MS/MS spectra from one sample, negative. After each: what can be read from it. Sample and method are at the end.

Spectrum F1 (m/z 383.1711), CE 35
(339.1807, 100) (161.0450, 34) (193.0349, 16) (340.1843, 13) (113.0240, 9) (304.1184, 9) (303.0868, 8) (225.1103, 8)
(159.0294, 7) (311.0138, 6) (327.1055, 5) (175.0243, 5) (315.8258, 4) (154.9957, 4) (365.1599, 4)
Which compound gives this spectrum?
Ion formula probably C19H27O8-.
Peak assignments: 113.0240 C5H5O3-; 159.0294 C6H7O5-; 161.0450 C6H9O5-; 175.0243 C6H7O6-; 193.0349 C6H9O7- (loss of C13H18O); 303.0868 C16H15O6- (loss of C3H12O2); 339.1807 C18H27O6- (loss of CO2)

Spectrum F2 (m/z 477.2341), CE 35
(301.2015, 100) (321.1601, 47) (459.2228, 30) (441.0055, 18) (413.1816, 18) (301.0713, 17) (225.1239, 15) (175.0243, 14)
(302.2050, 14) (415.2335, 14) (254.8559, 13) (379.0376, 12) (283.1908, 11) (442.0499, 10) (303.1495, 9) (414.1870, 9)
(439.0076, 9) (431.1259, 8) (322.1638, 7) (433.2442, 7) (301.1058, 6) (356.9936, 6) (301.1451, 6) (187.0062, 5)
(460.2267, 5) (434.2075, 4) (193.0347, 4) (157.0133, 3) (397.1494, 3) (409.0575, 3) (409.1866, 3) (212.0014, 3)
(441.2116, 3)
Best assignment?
Ion formula probably C22H37O11-.
Peak assignments: 175.0243 C6H7O6-; 193.0347 C6H9O7-; 283.1908 C16H27O4- (loss of C6H10O7); 301.2015 C16H29O5- (loss of C6H8O6); 413.1816 C20H29O9- (loss of C2H8O2); 415.2335 C21H35O8- (loss of CH2O3); 433.2442 C21H37O9- (loss of CO2); 459.2228 C22H35O10- (loss of H2O)

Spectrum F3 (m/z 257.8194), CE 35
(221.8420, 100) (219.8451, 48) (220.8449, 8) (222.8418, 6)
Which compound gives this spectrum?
Reads as inorganic or metal-containing ion.
